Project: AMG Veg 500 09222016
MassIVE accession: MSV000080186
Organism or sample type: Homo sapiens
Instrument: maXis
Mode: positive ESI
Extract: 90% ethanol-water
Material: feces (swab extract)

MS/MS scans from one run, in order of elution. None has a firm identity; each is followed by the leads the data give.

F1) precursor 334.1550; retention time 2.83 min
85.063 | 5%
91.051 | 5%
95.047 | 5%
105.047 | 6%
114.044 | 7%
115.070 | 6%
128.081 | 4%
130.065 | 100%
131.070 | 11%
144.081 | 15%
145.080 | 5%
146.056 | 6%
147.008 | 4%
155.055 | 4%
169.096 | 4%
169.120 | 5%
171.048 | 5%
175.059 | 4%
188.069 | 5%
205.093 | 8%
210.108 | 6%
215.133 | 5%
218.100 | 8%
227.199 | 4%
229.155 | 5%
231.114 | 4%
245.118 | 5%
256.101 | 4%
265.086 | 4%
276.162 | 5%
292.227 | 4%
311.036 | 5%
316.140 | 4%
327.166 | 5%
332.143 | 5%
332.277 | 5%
Tentatively O=C(O)C(Cc1c[nH]c2ccccc12)NCc1c[nH]c2ccccc12 or a related isomer (C20H19N3O2, [M+H]+). Estimated probability 0.58.
Fragment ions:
  130.065 = C9H8N+
  144.081 = C10H10N+
Possible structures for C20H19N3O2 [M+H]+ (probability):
  O=C(O)C(Cc1c[nH]c2ccccc12)NCc1c[nH]c2ccccc12, p=0.15
  none of these, p=0.85

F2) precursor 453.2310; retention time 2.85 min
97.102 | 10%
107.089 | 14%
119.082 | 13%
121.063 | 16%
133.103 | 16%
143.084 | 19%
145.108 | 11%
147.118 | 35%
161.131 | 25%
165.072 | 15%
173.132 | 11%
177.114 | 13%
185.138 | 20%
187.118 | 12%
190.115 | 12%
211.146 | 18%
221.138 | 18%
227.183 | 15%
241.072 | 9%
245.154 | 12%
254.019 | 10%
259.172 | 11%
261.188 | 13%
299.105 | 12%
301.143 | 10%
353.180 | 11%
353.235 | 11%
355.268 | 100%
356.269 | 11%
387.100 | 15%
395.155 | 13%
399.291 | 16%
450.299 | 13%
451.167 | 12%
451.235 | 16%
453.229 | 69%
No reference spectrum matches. No formula scored well. Low-mass fragments fit 173.132 C13H17+, 145.108 C5H13N4O+.

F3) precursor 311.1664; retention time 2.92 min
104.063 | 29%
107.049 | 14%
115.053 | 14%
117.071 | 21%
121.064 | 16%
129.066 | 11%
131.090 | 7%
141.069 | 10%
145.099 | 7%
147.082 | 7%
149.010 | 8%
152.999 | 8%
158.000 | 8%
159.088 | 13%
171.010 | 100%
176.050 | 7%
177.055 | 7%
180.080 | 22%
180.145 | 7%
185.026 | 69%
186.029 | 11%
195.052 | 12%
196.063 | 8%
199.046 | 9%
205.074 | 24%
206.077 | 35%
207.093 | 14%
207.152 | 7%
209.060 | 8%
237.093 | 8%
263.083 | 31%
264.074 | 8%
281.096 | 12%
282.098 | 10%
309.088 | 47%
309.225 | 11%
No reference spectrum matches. No formula scored well. Low-mass fragments fit 107.049 C7H7O+.

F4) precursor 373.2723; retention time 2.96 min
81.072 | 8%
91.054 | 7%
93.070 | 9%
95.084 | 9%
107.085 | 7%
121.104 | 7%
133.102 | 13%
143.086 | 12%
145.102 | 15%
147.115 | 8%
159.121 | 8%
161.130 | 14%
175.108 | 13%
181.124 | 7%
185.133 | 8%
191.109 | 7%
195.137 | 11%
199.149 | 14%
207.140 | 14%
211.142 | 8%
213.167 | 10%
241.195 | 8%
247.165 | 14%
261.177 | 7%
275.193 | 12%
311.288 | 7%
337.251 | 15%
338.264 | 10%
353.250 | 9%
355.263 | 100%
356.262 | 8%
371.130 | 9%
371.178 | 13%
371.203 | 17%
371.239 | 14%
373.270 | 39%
Composition C24H37O3+; not identified further.

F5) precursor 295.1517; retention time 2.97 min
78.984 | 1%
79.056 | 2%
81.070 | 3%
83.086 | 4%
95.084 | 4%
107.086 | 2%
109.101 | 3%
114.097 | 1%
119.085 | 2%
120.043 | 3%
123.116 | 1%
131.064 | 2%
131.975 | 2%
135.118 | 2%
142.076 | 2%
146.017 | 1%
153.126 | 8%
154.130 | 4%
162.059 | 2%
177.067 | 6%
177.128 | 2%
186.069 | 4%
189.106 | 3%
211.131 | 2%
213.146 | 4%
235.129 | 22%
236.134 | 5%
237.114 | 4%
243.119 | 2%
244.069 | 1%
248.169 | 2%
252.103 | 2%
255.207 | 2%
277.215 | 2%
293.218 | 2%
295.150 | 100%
Tentative composition C14H24NaO5+. A better scan would help confirm this. Estimated probability 0.81.
Fragment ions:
  81.070 = C6H9+
  83.086 = C6H11+
  107.086 = C8H11+
  109.101 = C8H13+
  119.085 = C9H11+
  123.116 = C9H15+
  153.126 = C10H17O+
  211.131 = C12H19O3+ (C2H5NaO2 lost)
  213.146 = C10H22NaO3+ (C4H2O2 lost)
  235.129 = C12H20NaO3+ (C2H4O2 lost)
  243.119 = C10H20NaO5+ (C4H4 lost)
  295.150 = C14H24NaO5+ precursor
Possible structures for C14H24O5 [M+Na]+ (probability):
  CC(=O)OC1CC(C(C)(C)O)C(OC(C)=O)CC1C, p=0.14
  none of these, p=0.86

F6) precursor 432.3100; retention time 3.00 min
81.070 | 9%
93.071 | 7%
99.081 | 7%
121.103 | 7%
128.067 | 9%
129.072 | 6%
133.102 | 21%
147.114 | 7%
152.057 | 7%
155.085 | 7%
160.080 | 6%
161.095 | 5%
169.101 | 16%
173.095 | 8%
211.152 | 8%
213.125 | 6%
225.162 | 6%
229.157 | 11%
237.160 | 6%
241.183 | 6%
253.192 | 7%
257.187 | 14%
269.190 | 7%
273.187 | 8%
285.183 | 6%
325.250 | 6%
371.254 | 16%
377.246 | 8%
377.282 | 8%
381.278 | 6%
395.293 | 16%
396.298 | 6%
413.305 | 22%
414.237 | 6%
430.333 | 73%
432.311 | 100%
Tentative composition C26H42NO4+.

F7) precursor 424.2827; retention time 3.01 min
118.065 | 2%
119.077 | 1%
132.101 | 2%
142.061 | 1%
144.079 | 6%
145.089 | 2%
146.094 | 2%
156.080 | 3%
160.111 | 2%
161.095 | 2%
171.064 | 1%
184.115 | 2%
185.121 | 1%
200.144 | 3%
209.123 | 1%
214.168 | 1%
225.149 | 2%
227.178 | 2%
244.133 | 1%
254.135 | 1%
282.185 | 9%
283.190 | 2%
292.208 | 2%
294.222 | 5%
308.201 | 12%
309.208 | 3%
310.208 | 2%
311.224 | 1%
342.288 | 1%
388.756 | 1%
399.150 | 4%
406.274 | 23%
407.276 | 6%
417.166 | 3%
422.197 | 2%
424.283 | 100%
Tentative composition C27H38NO3+. A better scan would help confirm this. Estimated probability 0.59.
Fragment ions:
  118.065 = C8H8N+
  132.101 = C6H14NO2+
  144.079 = C10H10N+
  156.080 = C11H10N+
  160.111 = C11H14N+
  161.095 = C11H13O+
  227.178 = C17H23+
  244.133 = C15H18NO2+
  282.185 = C19H24NO+
  308.201 = C21H26NO+
  309.208 = C21H27NO+•
  406.274 = C27H36NO2+ (H2O lost)
  424.283 = C27H38NO3+ precursor
Possible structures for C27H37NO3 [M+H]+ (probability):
  Cc1c(NC(=O)CC(C)(C)C)c(C)c2c(c1C(C)O)OCC2c1ccc(C(C)C)cc1, p=0.15
  none of these, p=0.85

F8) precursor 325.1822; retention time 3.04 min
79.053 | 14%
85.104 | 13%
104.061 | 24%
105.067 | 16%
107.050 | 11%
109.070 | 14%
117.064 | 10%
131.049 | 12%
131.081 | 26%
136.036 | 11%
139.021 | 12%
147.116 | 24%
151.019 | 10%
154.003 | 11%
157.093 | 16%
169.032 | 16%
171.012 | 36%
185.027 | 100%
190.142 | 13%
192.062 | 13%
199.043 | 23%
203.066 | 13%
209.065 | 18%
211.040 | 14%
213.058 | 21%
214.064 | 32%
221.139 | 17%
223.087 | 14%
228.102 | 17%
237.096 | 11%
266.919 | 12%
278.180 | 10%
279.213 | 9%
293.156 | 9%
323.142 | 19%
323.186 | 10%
Tentative composition C18H29O3S+.

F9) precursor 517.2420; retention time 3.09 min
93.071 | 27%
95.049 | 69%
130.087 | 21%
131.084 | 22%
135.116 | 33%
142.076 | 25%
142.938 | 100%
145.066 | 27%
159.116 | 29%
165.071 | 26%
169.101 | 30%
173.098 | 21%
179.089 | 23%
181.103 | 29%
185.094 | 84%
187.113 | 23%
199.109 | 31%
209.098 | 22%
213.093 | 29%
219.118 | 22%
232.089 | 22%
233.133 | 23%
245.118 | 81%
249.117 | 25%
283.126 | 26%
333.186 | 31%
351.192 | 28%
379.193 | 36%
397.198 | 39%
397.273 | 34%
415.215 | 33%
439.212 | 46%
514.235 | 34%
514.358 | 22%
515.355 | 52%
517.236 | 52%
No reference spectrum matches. No formula scored well. Low-mass fragments fit 169.101 C13H13+, 159.116 C12H15+, 95.049 C6H7O+.

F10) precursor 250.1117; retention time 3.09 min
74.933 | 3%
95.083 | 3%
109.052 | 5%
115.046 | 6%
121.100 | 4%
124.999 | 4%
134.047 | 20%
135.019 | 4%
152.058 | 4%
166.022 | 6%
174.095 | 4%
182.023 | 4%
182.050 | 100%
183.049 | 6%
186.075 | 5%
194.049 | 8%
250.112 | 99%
Tentative composition C11H16N5S+. A better scan would help confirm this.

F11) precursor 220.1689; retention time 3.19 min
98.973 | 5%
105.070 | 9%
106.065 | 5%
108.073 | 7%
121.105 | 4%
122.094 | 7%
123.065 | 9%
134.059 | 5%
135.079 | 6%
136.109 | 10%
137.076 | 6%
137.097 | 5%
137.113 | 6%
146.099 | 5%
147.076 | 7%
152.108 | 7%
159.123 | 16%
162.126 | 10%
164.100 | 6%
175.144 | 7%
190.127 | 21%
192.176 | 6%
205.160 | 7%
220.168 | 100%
Tentative composition C14H22NO+.

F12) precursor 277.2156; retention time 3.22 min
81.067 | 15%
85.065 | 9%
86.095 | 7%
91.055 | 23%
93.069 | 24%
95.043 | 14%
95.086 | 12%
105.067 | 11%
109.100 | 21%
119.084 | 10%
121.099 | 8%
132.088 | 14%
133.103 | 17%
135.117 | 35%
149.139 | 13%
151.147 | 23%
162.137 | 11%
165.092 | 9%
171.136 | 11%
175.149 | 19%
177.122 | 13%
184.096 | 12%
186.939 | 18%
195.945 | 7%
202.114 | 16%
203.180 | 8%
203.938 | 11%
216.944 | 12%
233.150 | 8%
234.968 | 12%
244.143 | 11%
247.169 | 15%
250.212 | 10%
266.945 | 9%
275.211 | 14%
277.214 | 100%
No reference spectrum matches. No formula scored well. Low-mass fragments fit 151.147 C11H19+, 95.086 C7H11+, 93.069 C7H9+, 85.065 C5H9O+.

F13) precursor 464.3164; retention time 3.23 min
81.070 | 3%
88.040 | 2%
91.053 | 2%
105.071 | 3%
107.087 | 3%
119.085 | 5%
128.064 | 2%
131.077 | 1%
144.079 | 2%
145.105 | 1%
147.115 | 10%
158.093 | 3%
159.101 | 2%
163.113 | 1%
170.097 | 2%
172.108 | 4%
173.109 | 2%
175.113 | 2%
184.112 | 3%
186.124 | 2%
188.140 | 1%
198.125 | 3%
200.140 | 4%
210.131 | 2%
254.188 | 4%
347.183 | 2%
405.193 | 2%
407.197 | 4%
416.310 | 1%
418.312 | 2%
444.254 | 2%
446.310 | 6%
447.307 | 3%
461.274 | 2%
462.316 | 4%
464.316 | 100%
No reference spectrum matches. No formula scored well. Low-mass fragments fit 159.101 C8H15O3+, 119.085 C9H11+, 88.040 C3H6NO2+, 81.070 C6H9+.

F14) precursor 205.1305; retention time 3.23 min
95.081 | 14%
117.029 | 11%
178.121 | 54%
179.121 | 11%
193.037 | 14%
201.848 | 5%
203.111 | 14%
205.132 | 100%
Composition C10H18N2NaO+; not identified further. Another ion of the same compound would help confirm this.

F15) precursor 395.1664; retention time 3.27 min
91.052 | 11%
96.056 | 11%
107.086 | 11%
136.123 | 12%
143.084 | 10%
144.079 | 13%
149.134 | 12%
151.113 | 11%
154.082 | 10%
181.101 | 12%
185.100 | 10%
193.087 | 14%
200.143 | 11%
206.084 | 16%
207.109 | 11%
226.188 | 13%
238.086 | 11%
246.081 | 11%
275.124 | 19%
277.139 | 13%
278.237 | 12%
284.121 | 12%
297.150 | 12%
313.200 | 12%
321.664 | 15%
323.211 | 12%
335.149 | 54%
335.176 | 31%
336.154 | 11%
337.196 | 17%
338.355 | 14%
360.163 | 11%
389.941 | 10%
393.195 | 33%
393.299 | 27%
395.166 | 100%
Tentative composition C18H28NaO8+.
